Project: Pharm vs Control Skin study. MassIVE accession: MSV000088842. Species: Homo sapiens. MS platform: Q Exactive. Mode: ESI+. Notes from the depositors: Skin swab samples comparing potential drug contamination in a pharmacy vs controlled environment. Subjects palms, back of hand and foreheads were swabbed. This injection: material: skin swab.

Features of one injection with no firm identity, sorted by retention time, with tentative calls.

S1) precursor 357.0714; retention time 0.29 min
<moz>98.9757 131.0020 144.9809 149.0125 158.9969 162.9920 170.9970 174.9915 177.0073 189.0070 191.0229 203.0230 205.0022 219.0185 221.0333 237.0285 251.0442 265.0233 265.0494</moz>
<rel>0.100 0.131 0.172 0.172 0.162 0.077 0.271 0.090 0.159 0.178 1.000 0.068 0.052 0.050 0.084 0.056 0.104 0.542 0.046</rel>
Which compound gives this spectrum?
Likely metal adduct ion.

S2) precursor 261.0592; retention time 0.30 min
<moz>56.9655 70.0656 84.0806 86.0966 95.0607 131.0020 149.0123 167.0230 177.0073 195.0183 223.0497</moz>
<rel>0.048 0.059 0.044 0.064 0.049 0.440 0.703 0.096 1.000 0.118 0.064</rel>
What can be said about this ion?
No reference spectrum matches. Formula: undetermined. Fragments with one fitting formula: 70.0656 C4H8N+.

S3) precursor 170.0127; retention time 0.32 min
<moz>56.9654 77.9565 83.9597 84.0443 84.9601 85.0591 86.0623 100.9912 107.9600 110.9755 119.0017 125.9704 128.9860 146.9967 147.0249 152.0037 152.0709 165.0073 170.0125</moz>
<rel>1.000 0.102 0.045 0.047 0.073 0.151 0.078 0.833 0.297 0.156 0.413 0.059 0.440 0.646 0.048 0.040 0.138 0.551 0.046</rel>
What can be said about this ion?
Probably not a sample metabolite as such: calcium adduct ion, CaC5H8NO3+.

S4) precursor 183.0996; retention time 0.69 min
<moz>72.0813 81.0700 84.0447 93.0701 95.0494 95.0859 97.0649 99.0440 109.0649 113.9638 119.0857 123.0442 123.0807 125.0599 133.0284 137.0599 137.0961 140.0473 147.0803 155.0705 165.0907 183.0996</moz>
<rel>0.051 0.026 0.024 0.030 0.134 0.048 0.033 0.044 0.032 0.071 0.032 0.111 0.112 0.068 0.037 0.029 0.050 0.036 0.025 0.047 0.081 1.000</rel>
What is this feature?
Tentative composition C6H11N6O+. This scan alone may not settle the call.

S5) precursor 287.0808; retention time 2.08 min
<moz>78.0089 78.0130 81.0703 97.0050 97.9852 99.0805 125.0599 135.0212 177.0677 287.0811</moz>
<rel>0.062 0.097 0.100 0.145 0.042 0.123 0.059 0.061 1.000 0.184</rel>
<assignment>"" "" "C6H9+" "CH6O3P+" "" "C6H11O+" "C7H9O2+" "C4H8O3P+" "C7H14O3P+ from *CC1(CC)COP(C)(=O)OC1" "C9H21O6P2+ (precursor)"</assignment>
What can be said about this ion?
[M+H]+ of C9H20O6P2, probably CCC1(COP(C)(=O)OC)COP(C)(=O)OC1.
Possible structures for C9H20O6P2 [M+H]+ (probability): CCC1(COP(C)(=O)OC)COP(C)(=O)OC1: 0.76; other: 0.24

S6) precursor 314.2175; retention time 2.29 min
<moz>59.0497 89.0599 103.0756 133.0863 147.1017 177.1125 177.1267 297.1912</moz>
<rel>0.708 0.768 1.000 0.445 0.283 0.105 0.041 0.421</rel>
<assignment>"C3H7O+" "C4H9O2+" "C5H11O2+ from *CCOCCOC" "C6H13O3+" "C7H15O3+ from *CCOCCOCCOC" "" "" "C13H29O7+ loss of NH3"</assignment>
Annotation?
[M+NH4]+ of C13H28O7, probably hexaethylene glycol monomethyl ether, COCCOCCOCCOCCOCCOCCO. Class: Organooxygen compounds.
Possible structures for C13H28O7 [M+NH4]+ (probability): hexaethylene glycol monomethyl ether, COCCOCCOCCOCCOCCOCCO: 0.78; other: 0.22

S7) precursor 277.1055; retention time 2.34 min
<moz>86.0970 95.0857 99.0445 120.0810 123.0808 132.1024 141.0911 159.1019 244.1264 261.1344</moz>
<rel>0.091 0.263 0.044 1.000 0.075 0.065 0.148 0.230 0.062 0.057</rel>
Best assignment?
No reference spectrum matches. Formula: undetermined. Fragments with one fitting formula: 159.1019 C8H15O3+, 141.0911 C8H13O2+, 132.1024 C6H14NO2+, 123.0808 C8H11O+, 120.0810 C8H10N+, 95.0857 C7H11+, 86.0970 C5H12N+.

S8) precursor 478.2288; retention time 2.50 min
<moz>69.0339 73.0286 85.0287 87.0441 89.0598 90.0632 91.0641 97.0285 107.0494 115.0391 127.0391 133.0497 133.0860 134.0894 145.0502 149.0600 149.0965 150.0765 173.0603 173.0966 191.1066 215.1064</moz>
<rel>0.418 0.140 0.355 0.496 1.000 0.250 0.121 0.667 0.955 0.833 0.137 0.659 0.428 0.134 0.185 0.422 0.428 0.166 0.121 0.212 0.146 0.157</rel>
<assignment>"C4H5O+" "C3H5O2+" "C4H5O2+" "C4H7O2+" "C4H9O2+" "" "" "C5H5O2+" "C7H7O+" "C5H7O3+" "C6H7O3+" "C5H9O4+" "C6H13O3+" "" "C6H9O4+" "C9H9O2+" "C10H13O+" "C5H12NO4+" "C11H9O2+" "C12H13O+" "C12H15O2+" "C14H15O2+"</assignment>
What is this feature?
Tentatively CC(CCc1ccc(O)cc1)OC1OC(COC2OCC(O)(CO)C2O)C(O)C(O)C1O or a related isomer (C21H32O11, [M+NH4]+).
Possible structures for C21H32O11 [M+NH4]+ (probability): CC(CCc1ccc(O)cc1)OC1OC(COC2OCC(O)(CO)C2O)C(O)C(O)C1O: 0.60; CC(CCc1ccc(O)cc1)OC1OC(COC2OC(CO)C(O)C2O)C(O)C(O)C1O: 0.06; CC(CCc1ccc(O)cc1)OC1OC(COC2OCC(O)C(O)C2O)C(O)C(O)C1O: 0.03; other: 0.31

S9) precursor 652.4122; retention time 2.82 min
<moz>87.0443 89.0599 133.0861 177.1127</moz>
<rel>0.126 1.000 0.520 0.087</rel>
<assignment>"C4H7O2+" "C4H9O2+ from *CCOCCO" "C6H13O3+ from *CCOCCOCCO" "C8H17O4+ from *CCOCCOCCOCCO"</assignment>
Annotation?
[M+NH4]+ of C28H58O15, probably HO-PEG14-OH, OCCOCCOCCOCCOCCOCCOCCOCCOCCOCCOCCOCCOCCOCCO.
Possible structures for C28H58O15 [M+NH4]+ (probability): HO-PEG14-OH, OCCOCCOCCOCCOCCOCCOCCOCCOCCOCCOCCOCCOCCOCCO: 0.86; other: 0.14

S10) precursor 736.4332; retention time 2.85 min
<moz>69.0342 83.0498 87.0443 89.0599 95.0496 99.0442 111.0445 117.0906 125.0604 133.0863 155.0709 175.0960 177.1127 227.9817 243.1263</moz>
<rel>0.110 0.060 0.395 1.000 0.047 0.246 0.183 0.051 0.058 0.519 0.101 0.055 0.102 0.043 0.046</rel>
<assignment>"C4H5O+" "C5H7O+" "C4H7O2+" "C4H9O2+" "C6H7O+" "C5H7O2+" "C6H7O2+" "C6H13O2+" "C7H9O2+" "C6H13O3+" "C8H11O3+" "C8H15O4+" "C8H17O4+" "" ""</assignment>
Best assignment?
Likely formula C32H62O17 ([M+NH4]+, ion C32H66NO17+).
Possible structures for C32H62O17 [M+NH4]+ (probability): OCCOCCOCCOCCOCCOCCOCCOC1COC2C(OCCOCCOCCOCCOCCOCCO)COC12 (in silico): 0.12; other: 0.88

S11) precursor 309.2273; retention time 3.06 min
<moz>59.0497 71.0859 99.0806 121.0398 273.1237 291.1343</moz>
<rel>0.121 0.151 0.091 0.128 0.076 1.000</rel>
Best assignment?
Likely formula C15H32O6 ([M+H]+, ion C15H33O6+). Much of the strong signal is not assigned to this ion.

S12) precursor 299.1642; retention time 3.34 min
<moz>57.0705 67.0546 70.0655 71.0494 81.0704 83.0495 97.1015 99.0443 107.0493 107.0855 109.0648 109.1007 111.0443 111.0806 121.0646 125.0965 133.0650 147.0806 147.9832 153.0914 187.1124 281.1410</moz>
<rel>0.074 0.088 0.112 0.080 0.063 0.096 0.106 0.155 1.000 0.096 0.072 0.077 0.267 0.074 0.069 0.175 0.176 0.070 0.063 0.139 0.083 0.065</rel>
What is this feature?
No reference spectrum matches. Formula: undetermined. Fragments with one fitting formula: 153.0914 C9H13O2+, 125.0965 C8H13O+, 121.0646 C8H9O+, 111.0806 C7H11O+, 111.0443 C6H7O2+, 109.0648 C7H9O+, 107.0855 C8H11+, 107.0493 C7H7O+, 99.0443 C5H7O2+, 97.1015 C7H13+, 83.0495 C5H7O+, 81.0704 C6H9+, 71.0494 C4H7O+, 70.0655 C4H8N+, 67.0546 C5H7+.

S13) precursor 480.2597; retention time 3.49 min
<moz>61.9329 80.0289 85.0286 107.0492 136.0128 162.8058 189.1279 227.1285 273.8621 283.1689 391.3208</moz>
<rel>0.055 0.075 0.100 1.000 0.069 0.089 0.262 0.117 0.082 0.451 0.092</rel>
<assignment>"" "" "C4H5O2+" "C7H7O+" "" "" "C13H17O+" "C12H19O4+" "" "C19H23O2+" ""</assignment>
Which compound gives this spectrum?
Tentatively OCC1OC(OC(CCCCc2ccc(O)cc2)CCc2ccc(O)cc2)C(O)C(O)C1O or a related isomer (C25H34O8, [M+NH4]+). Class: Diarylheptanoids.
Possible structures for C25H34O8 [M+NH4]+ (probability): OCC1OC(OC(CCCCc2ccc(O)cc2)CCc2ccc(O)cc2)C(O)C(O)C1O: 0.68; OCC1OC(Oc2ccc(CCCCC(O)CCc3ccc(O)cc3)cc2)C(O)C(O)C1O: 0.03; other: 0.29

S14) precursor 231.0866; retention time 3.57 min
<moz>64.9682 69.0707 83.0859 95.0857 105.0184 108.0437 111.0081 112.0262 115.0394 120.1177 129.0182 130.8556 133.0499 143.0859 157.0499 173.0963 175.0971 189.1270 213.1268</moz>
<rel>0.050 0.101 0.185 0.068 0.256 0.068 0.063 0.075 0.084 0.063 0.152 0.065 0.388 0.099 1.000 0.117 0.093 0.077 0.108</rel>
<assignment>"" "C5H9+" "C6H11+" "C7H11+" "C3H5O4+" "" "C5H3O3+" "" "C5H7O3+" "" "C5H5O4+" "" "C5H9O4+ loss of C5H6O2" "" "C7H9O4+ loss of C3H6O2" "" "C8H15O4+ loss of C2O2" "" ""</assignment>
Which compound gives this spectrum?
Likely formula C10H14O6 ([M+H]+, ion C10H15O6+).
Possible structures (probability): 5-ethoxy-3-ethoxycarbonyl-3-hydroxy-5-oxopentanoic acid, CCOC(=O)CC(O)(CC(=O)O)C(=O)OCC as [M+H-H2O]+: 0.07; CCOC(=O)CC(=O)CC(=O)C(=O)OCC as [M+H]+ (in silico): 0.06; CCOC(=O)CC(O)(CC(=O)OCC)C(=O)O as [M+H-H2O]+: 0.05; other: 0.82

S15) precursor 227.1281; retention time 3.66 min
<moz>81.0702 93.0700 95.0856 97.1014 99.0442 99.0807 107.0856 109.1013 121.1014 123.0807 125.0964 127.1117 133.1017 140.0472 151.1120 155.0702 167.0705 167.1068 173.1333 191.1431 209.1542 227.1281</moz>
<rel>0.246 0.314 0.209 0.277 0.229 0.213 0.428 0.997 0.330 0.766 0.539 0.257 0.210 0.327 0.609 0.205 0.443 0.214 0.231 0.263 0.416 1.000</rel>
<assignment>"C6H9+" "C7H9+" "C7H11+" "C7H13+" "C5H7O2+" "C6H11O+" "C8H11+" "C8H13+" "C9H13+" "C8H11O+" "C8H13O+" "C8H15O+" "C10H13+ loss of C2H6O4" "C7H8O3+•" "C10H15O+ loss of C2H4O3" "C8H11O3+ loss of C4H8O" "C9H11O3+ loss of C3H8O" "C10H15O2+ loss of C2H4O2" "" "" "" "C12H19O4+ (precursor)"</assignment>
Which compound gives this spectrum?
Likely formula C12H18O4 ([M+H]+, ion C12H19O4+). This scan alone may not settle the call.

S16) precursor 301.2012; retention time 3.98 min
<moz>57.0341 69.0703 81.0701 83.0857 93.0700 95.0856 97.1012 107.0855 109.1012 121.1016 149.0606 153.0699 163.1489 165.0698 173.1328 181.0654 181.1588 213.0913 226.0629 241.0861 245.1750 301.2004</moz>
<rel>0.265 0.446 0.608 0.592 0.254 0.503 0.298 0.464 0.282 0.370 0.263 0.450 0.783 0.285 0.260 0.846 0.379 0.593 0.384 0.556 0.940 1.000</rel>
<assignment>"C3H5O+" "C5H9+" "C6H9+" "C6H11+" "C7H9+" "C7H11+" "C7H13+" "C8H11+" "C8H13+" "C9H13+" "C9H9O2+" "C12H9+" "C12H19+" "" "C13H17+" "" "C12H21O+" "" "" "" "C13H25O4+ loss of C3H4O" "C16H29O5+ (precursor)"</assignment>
What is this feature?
Tentative composition C16H29O5+.
Possible structures for C16H28O5 [M+H]+ (probability): 13-(oxiran-2-ylmethoxy)-13-oxotridecanoic acid, O=C(O)CCCCCCCCCCCC(=O)OCC1CO1: 0.08; 3-hydroxy-1,5-dioxacyclooctadecane-6,18-dione, O=C1CCCCCCCCCCCC(=O)OCC(O)CO1: 0.06; O=C1CCCCCCCCCCCC(=O)OC(CO)CO1 (in silico): 0.03; other: 0.83

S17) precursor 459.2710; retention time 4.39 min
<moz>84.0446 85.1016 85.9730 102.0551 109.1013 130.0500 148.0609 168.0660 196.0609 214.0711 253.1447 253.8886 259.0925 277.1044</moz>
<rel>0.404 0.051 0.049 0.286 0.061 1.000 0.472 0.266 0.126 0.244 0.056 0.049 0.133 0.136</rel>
<assignment>"C4H6NO+" "C6H13+" "" "C4H8NO2+" "C8H13+" "C5H8NO3+" "C5H10NO4+" "C8H10NO3+" "C9H10NO4+" "C9H12NO5+" "C14H21O4+" "" "C10H15N2O6+" "C10H17N2O7+"</assignment>
Which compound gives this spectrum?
Tentatively CCCCCCCCCCCC(=O)NC(CCC(=O)NC(CCC(=O)O)C(=O)O)C(=O)O or a related isomer (C22H38N2O8, [M+H]+).
Possible structures for C22H38N2O8 [M+H]+ (probability): CCCCCCCCCCCC(=O)NC(CCC(=O)NC(CCC(=O)O)C(=O)O)C(=O)O: 0.56; CCCCCCCCCCCC(=O)NC(CCC(=O)O)C(=O)OC(=O)CCC(N)C(=O)O: 0.04; other: 0.40

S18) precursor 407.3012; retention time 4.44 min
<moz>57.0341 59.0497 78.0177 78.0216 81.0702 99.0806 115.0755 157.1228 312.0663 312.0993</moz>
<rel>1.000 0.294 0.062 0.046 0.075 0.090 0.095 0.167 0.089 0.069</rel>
<assignment>"C3H5O+" "C3H7O+" "" "" "C6H9+" "C6H11O+" "C6H11O2+" "C9H17O2+" "" ""</assignment>
What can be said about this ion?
[M+H]+ of C21H42O7; best candidate, uncertain: C=CCOCC(C)OCC(C)OCC(C)OCC(C)OCC(C)OCC(C)O. Class: Organooxygen compounds.
Possible structures for C21H42O7 [M+H]+ (probability): C=CCOCC(C)OCC(C)OCC(C)OCC(C)OCC(C)OCC(C)O: 0.53; other: 0.47

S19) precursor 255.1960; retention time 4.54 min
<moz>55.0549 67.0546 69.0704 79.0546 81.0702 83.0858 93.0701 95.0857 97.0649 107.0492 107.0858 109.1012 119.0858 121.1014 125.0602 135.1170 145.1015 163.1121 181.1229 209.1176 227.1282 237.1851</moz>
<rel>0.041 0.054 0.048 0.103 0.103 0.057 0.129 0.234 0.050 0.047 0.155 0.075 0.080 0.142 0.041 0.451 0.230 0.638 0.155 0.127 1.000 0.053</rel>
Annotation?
The ion is C15H27O3+. Much of the strong signal is not assigned to this ion.

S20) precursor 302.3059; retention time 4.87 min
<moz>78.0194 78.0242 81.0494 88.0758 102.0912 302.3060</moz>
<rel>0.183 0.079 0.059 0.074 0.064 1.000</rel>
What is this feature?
The ion is C18H40NO2+.

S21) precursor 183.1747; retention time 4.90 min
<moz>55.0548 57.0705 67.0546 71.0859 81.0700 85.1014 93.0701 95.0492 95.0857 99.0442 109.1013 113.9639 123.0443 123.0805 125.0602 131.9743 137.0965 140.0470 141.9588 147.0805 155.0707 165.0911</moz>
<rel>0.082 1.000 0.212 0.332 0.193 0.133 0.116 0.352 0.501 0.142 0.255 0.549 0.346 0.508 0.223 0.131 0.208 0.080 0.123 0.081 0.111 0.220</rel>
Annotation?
Tentatively Dodecanoic acid, CCCCCCCCCCCC(=O)O or a related isomer (C12H24O2, [M+H-H2O]+).

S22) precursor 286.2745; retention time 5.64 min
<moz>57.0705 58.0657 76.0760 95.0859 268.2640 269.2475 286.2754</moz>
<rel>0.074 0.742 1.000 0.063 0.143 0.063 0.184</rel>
<assignment>"C4H9+" "C3H8N+" "C3H10NO+" "C7H11+" "C17H34NO+ loss of H2O" "C17H33O2+ loss of NH3" "C17H36NO2+ (precursor)"</assignment>
What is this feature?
Tentatively N-(2-hydroxypropyl)tetradecanamide, CCCCCCCCCCCCCC(=O)NCC(C)O or a related isomer (C17H35NO2, [M+H]+). Class: Fatty Acyls.
Possible structures for C17H35NO2 [M+H]+ (probability): N-(2-hydroxypropyl)tetradecanamide, CCCCCCCCCCCCCC(=O)NCC(C)O: 0.59; other: 0.41
